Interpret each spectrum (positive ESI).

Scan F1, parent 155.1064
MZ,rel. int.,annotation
155.1064,69,C9H15O2+ (precursor)
137.0959,41,C9H13O+ (loss of H2O)
119.0854,14,C9H11+ (loss of 2 H2O)
113.9635,46,
111.0803,25,C7H11O+ (loss of C2H4O)
109.1010,60,C8H13+ (loss of CH2O2)
109.0648,18,C7H9O+ (loss of C2H6O)
99.0439,35,C5H7O2+ (loss of C4H8)
97.0647,35,C6H9O+ (loss of C3H6O)
95.0853,100,C7H11+ (loss of C2H4O2)
95.0490,32,C6H7O+ (loss of C3H8O)
93.0697,21,C7H9+ (loss of C2H6O2)
85.0284,23,C4H5O2+ (loss of C5H10)
81.0699,19,C6H9+ (loss of C3H6O2)
C9H15O2+; most likely C9H14O2 as [M+H]+. No structure assigned. Estimated probability 0.85. RT 3.6 min.
Ranked candidates for C9H14O2 [M+H]+: 4-Oxo-2-nonenal, CCCCCC(=O)C=CC=O, p=0.22 | 5-pentyl-3H-furan-2-one, CCCCCC1=CCC(=O)O1, p=0.11 | 4-hydroxynona-3,5-dien-2-one, CCCC=CC(O)=CC(C)=O, p=0.05 | 3Z-Nonen-2,5-dione, CCCCC(=O)C=CC(C)=O, p=0.03 | something else, p=0.59

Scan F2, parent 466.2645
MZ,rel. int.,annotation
431.2268,36,C21H35O9+ (loss of H2O + NH3)
413.2166,80,C21H33O8+ (loss of 2 H2O + NH3)
287.1484,93,C14H23O6+
261.1326,20,C12H21O6+
245.1380,95,C12H21O5+
227.1276,75,C12H19O4+
204.1376,19,C13H18NO+
189.1119,100,C9H17O4+
151.0753,48,C9H11O2+
125.0960,90,
123.0803,56,C8H11O+
97.1012,57,C7H13+
95.0856,19,C7H11+
81.0701,25,C6H9+
Tentative composition C21H40NO10+. RT 3.7 min.

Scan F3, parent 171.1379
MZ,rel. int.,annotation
171.1372,7,C10H19O2+ (precursor)
143.1066,4,
125.0959,55,
107.0854,13,C8H11+ (loss of C2H8O2)
97.1011,100,C7H13+ (loss of C3H6O2)
83.0855,41,C6H11+ (loss of C4H8O2)
81.0700,7,C6H9+ (loss of C4H10O2)
79.0543,7,C6H7+ (loss of C4H12O2)
Tentatively the lipid FA 8:1 ethyl ester (C10H18O2, [M+H]+). Estimated probability 0.70. RT 4.0 min.

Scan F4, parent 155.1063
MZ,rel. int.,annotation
155.1065,54,C9H15O2+ (precursor)
137.0958,23,C9H13O+ (loss of H2O)
131.9741,26,
113.9636,59,
109.1012,49,C8H13+ (loss of CH2O2)
109.0646,22,C7H9O+ (loss of C2H6O)
99.0440,29,C5H7O2+ (loss of C4H8)
97.0647,28,C6H9O+ (loss of C3H6O)
95.0854,100,C7H11+ (loss of C2H4O2)
95.0490,41,C6H7O+ (loss of C3H8O)
93.0699,27,C7H9+ (loss of C2H6O2)
85.0648,35,C5H9O+ (loss of C4H6O)
85.0284,29,C4H5O2+ (loss of C5H10)
81.0698,35,C6H9+ (loss of C3H6O2)
C9H15O2+; most likely C9H14O2 as [M+H]+. No structure assigned. Estimated probability 0.84. RT 3.9 min.

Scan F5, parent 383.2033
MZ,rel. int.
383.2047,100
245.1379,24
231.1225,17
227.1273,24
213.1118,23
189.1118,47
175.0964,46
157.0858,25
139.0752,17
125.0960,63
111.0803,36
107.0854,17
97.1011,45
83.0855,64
Ranked ion formulas (unconfirmed): C18H32NaO7+ (score 0.50, explains 100%). Top candidate: [M+Na]+ of C18H32O7. Under C18H32NaO7+: fragments: 245.1379 C12H21O5+, 231.1225 C11H19O5+, 227.1273 C12H19O4+, 213.1118 C11H17O4+, 189.1118 C9H17O4+, 175.0964 C8H15O4+, 157.0858 C8H13O3+, 139.0752 C8H11O2+, 111.0803 C7H11O+, 107.0854 C8H11+, 97.1011 C7H13+, 83.0855 C6H11+. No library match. RT 4.1 min.

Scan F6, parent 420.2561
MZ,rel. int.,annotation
385.2216,75,C20H33O7+ (loss of H2O + NH3)
245.1383,55,C12H21O5+
229.1422,15,C12H21O4+
227.1275,100,C12H19O4+
215.1277,53,C11H19O4+
213.1120,16,C11H17O4+
189.1119,48,C9H17O4+
175.0958,12,C8H15O4+
159.1021,11,C8H15O3+
125.0959,52,
109.1010,18,C8H13+
97.1011,30,C7H13+
95.0854,86,C7H11+
83.0855,17,C6H11+
Tentative composition C20H38NO8+. RT 4.3 min.

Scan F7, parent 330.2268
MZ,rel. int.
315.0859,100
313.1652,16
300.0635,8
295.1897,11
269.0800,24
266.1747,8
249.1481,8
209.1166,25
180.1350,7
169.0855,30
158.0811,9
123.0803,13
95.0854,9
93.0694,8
Ion formula C17H32NO5+; adduct and structure open. This scan alone may not settle the call. Some main peaks are unassigned, so the spectrum may be mixed. RT 3.8 min.

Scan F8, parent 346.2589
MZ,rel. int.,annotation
311.2206,52,C18H31O4+ (loss of H2O + NH3)
293.2108,50,C18H29O3+ (loss of 2 H2O + NH3)
275.2004,27,C18H27O2+ (loss of H9NO3)
189.1274,24,C13H17O+
165.1273,16,C11H17O+
155.1064,35,C9H15O2+
151.1117,13,C10H15O+
127.1116,37,C8H15O+
125.0960,100,
123.0803,20,C8H11O+
109.1011,13,C8H13+
107.0851,13,C8H11+
99.0440,16,C5H7O2+
85.0284,18,C4H5O2+
C18H36NO5+; most likely C18H32O5 as [M+NH4]+. No structure assigned. Estimated probability 0.88. RT 3.8 min.

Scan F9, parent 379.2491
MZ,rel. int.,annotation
379.2466,100,C22H35O5+ (precursor)
361.2413,29,
209.1172,44,C12H17O3+
153.0906,19,C9H13O2+
151.1116,15,C10H15O+
145.1010,18,C11H13+
127.1116,23,C8H15O+
125.0957,17,
121.1010,16,C9H13+
109.0648,17,C7H9O+
107.0855,23,C8H11+
95.0855,16,C7H11+
93.0699,15,C7H9+
81.0700,16,C6H9+
C22H35O5+; most likely C22H34O5 as [M+H]+. No structure assigned. Estimated probability 0.76. RT 4.2 min.

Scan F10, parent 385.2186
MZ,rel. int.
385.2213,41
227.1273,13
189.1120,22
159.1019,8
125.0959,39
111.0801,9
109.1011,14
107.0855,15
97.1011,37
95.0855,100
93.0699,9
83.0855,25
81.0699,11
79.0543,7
Fragments with one fitting formula: 159.1019 C8H15O3+, 111.0801 C7H11O+, 109.1011 C8H13+, 107.0855 C8H11+, 97.1011 C7H13+, 95.0855 C7H11+, 93.0699 C7H9+, 83.0855 C6H11+, 81.0699 C6H9+, 79.0543 C6H7+. No formula scored well. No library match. RT 4.3 min.

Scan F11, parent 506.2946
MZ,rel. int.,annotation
471.2588,39,C24H39O9+ (loss of H2O + NH3)
301.1641,23,C15H25O6+
245.1382,100,C12H21O5+
227.1276,74,C12H19O4+
189.1120,32,C9H17O4+
181.1220,7,C11H17O2+
171.1013,10,C9H15O3+
163.1118,15,C11H15O+
139.1119,13,C9H15O+
135.1166,11,C10H15+
125.0959,31,
121.1010,20,C9H13+
107.0855,11,C8H11+
97.1011,18,C7H13+
Tentative composition C24H44NO10+. Estimated probability 0.88. RT 4.3 min.

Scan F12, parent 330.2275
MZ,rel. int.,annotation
315.0856,18,
295.2265,13,
295.1902,34,C17H27O4+ (loss of H2O + NH3)
216.1595,11,C11H22NO3+
209.1168,75,
198.1485,21,C11H20NO2+
180.1382,12,C11H18NO+
163.1116,9,C11H15O+
155.1068,10,C9H15O2+
130.1225,100,
125.0595,12,C7H9O2+
121.1011,10,C9H13+
95.0853,24,C7H11+
81.0700,9,C6H9+
Ion formula C17H32NO5+; adduct and structure open. This scan alone may not settle the call. Estimated probability 0.94. RT 3.9 min.

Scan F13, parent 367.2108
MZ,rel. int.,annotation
367.2093,100,C20H31O6+ (precursor)
349.1996,20,C20H29O5+ (loss of H2O)
331.1898,9,C20H27O4+ (loss of 2 H2O)
165.0906,9,C10H13O2+
139.0751,7,C8H11O2+
135.0800,8,
125.0960,10,
123.0802,12,C8H11O+
111.0802,9,C7H11O+
109.0646,10,C7H9O+
107.0854,10,C8H11+
99.0439,23,C5H7O2+
95.0854,8,C7H11+
95.0491,8,C6H7O+
Tentative composition C20H31O6+. This scan alone may not settle the call. Estimated probability 0.90. RT 3.6 min.

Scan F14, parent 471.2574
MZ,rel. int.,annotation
471.2576,72,C24H39O9+ (precursor)
245.1378,33,C12H21O5+
227.1278,100,C12H19O4+
191.1064,39,C12H15O2+
189.1121,39,C9H17O4+
181.1221,57,C11H17O2+
163.1117,58,C11H15O+
145.1011,25,C11H13+
135.1168,29,C10H15+
125.0960,78,
121.1011,36,C9H13+
111.0440,36,C6H7O2+
107.0854,34,C8H11+
97.1011,75,C7H13+
C24H39O9+; most likely C24H38O9 as [M+H]+. No structure assigned. Estimated probability 0.78. RT 4.4 min.

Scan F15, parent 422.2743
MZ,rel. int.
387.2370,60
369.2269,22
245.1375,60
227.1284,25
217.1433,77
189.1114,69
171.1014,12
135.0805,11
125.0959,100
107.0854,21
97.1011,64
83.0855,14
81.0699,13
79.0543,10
Losses from the precursor: H2O + NH3 to 387.2370. Ranked ion formulas (unconfirmed): C20H40NO8+ (score 0.84, explains 97%). Under C20H40NO8+: main product ions: 387.2370 C20H35O7+, 369.2269 C20H33O6+, 245.1375 C12H21O5+, 227.1284 C12H19O4+, 217.1433 C11H21O4+, 189.1114 C9H17O4+, 171.1014 C9H15O3+, 107.0854 C8H11+, 97.1011 C7H13+, 83.0855 C6H11+, 81.0699 C6H9+, 79.0543 C6H7+. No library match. RT 4.1 min.

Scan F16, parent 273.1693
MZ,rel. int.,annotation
273.1691,34,C14H25O5+ (precursor)
217.1432,26,C11H21O4+ (loss of C3H4O)
189.1118,35,C9H17O4+ (loss of C5H8O)
171.1013,17,C9H15O3+
153.0908,18,C9H13O2+
135.0802,21,
125.0959,100,
109.1010,6,C8H13+
107.0854,34,C8H11+
97.1010,81,C7H13+
93.0697,8,C7H9+
83.0855,20,C6H11+
81.0699,7,C6H9+
79.0543,11,C6H7+
C14H25O5+; most likely C14H24O5 as [M+H]+. No structure assigned. Estimated probability 0.84. RT 4.0 min.

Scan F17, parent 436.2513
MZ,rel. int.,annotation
418.2669,32,
401.2155,100,C20H33O8+ (loss of H2O + NH3)
292.1958,21,
291.1949,29,C18H27O3+
245.1380,25,C12H21O5+
241.1430,19,C13H21O4+
227.1279,58,C12H19O4+
213.1124,38,C11H17O4+
189.1129,35,
175.0961,21,C8H15O4+
125.0957,36,
111.0804,19,C7H11O+
97.1011,21,C7H13+
83.0853,19,C6H11+
Tentative composition C20H38NO9+. RT 4.2 min.

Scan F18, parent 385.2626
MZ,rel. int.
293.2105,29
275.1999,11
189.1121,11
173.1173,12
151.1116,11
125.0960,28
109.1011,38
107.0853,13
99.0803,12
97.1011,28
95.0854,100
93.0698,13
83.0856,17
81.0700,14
Fragments with one fitting formula: 173.1173 C9H17O3+, 151.1116 C10H15O+, 109.1011 C8H13+, 107.0853 C8H11+, 99.0803 C6H11O+, 97.1011 C7H13+, 95.0854 C7H11+, 93.0698 C7H9+, 83.0856 C6H11+, 81.0700 C6H9+. Ranked ion formulas (unconfirmed): C19H37N4O2S+ (score 0.14, explains 84%). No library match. RT 4.2 min.

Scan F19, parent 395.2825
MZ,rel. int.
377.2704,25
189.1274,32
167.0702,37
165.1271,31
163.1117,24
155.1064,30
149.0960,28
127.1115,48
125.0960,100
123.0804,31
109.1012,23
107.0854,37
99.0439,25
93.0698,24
Fragments with one fitting formula: 165.1271 C11H17O+, 163.1117 C11H15O+, 155.1064 C9H15O2+, 149.0960 C10H13O+, 127.1115 C8H15O+, 123.0804 C8H11O+, 109.1012 C8H13+, 107.0854 C8H11+, 99.0439 C5H7O2+, 93.0698 C7H9+. Ranked ion formulas (unconfirmed): C20H43O5S+ (score 0.16, explains 92%). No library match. RT 4.5 min.

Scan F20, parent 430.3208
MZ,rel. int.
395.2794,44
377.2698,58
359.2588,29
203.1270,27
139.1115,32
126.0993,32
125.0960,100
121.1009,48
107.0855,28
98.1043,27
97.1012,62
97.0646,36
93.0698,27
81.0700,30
Fragments with one fitting formula: 139.1115 C9H15O+, 121.1009 C9H13+, 107.0855 C8H11+, 97.1012 C7H13+, 97.0646 C6H9O+, 93.0698 C7H9+, 81.0700 C6H9+. No formula scored well. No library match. RT 4.5 min.

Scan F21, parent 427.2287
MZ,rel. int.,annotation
427.2319,100,C20H36NaO8+ (precursor)
239.1269,33,C13H19O4+
227.1276,42,C12H19O4+
189.1116,38,C9H17O4+
137.0960,98,C9H13O+
125.0961,94,
119.0856,47,C9H11+
109.1010,50,C8H13+
107.0854,34,C8H11+
97.1012,82,C7H13+
95.0855,96,C7H11+
93.0699,42,C7H9+
91.0542,22,C7H7+
83.0856,36,C6H11+
Tentative composition C20H36NaO8+. RT 4.5 min.

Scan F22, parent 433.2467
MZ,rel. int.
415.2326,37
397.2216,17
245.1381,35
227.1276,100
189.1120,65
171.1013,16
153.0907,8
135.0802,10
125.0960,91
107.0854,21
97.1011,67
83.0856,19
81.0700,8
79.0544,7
Probably not a sample metabolite as such: magnesium adduct ion, MgC18H39N3O5S+. Estimated probability 0.54. RT 4.3 min.

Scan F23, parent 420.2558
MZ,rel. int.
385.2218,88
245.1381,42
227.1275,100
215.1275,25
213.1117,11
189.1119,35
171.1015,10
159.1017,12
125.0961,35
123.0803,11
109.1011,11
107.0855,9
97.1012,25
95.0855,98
Fragments with one fitting formula: 171.1015 C9H15O3+, 159.1017 C8H15O3+, 123.0803 C8H11O+, 109.1011 C8H13+, 107.0855 C8H11+, 97.1012 C7H13+, 95.0855 C7H11+. No formula scored well. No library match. RT 4.2 min.

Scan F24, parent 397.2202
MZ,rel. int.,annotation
397.2215,64,C21H33O7+ (precursor)
245.1381,24,C12H21O5+
227.1276,37,C12H19O4+
189.1120,73,C9H17O4+
171.1014,20,C9H15O3+
153.0909,15,C9H13O2+
135.0803,13,
125.0960,100,
107.0854,26,C8H11+
97.1011,81,C7H13+
93.0698,10,C7H9+
83.0856,21,C6H11+
81.0700,12,C6H9+
79.0544,17,C6H7+
Tentative composition C21H33O7+. This ion alone may not settle the call. Estimated probability 0.64. RT 4.3 min.

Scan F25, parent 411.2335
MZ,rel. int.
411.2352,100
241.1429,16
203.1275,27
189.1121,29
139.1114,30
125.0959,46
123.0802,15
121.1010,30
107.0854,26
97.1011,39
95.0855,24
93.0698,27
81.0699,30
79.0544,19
Fragments with one fitting formula: 139.1114 C9H15O+, 123.0802 C8H11O+, 121.1010 C9H13+, 107.0854 C8H11+, 97.1011 C7H13+, 95.0855 C7H11+, 93.0698 C7H9+, 81.0699 C6H9+, 79.0544 C6H7+. Ranked ion formulas (unconfirmed): C20H36NaO7+ (score 0.29, explains 100%). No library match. RT 4.5 min.

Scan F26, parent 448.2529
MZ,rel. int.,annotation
413.2162,53,C21H33O8+ (loss of H2O + NH3)
245.1381,18,C12H21O5+
243.1225,13,C12H19O5+
227.1275,100,C12H19O4+
189.1117,26,C9H17O4+
187.0961,11,C9H15O4+
171.1014,7,C9H15O3+
151.0751,8,C9H11O2+
141.0908,9,C8H13O2+
125.0959,27,
123.0802,41,C8H11O+
97.1011,16,C7H13+
95.0854,12,C7H11+
81.0700,9,C6H9+
Tentative composition C21H38NO9+. RT 4.1 min.

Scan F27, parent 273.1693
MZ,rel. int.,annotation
217.1436,17,C11H21O4+ (loss of C3H4O)
191.1063,21,C12H15O2+ (loss of C2H10O3)
189.1116,29,C9H17O4+ (loss of C5H8O)
181.1222,22,C11H17O2+ (loss of C3H8O3)
163.1111,23,C11H15O+
153.1272,16,C10H17O+
145.1012,23,C11H13+
135.0803,30,
125.0960,100,
107.0852,38,C8H11+
97.1011,79,C7H13+
93.0698,22,C7H9+
83.0856,22,C6H11+
79.0544,23,C6H7+
Tentative composition C14H25O5+. Estimated probability 0.64. RT 4.5 min.

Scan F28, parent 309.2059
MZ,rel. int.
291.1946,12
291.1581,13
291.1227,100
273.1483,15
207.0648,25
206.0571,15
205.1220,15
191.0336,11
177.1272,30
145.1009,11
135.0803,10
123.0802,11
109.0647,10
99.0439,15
Tentative composition C18H29O4+. Some main peaks are unassigned, so the spectrum may be mixed. RT 3.6 min.

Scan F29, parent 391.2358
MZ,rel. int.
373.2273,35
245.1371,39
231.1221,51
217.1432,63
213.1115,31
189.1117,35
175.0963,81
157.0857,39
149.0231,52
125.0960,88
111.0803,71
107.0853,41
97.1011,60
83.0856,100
Fragments with one fitting formula: 157.0857 C8H13O3+, 111.0803 C7H11O+, 107.0853 C8H11+, 97.1011 C7H13+, 83.0856 C6H11+. Ranked ion formulas (unconfirmed): C17H35N4O4S+ (score 0.37, explains 96%). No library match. RT 3.9 min.

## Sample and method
Species named by the depositors: Homo sapiens
Acquired on: Q Exactive
This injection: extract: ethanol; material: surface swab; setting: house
Dataset: Homechem LCMS data
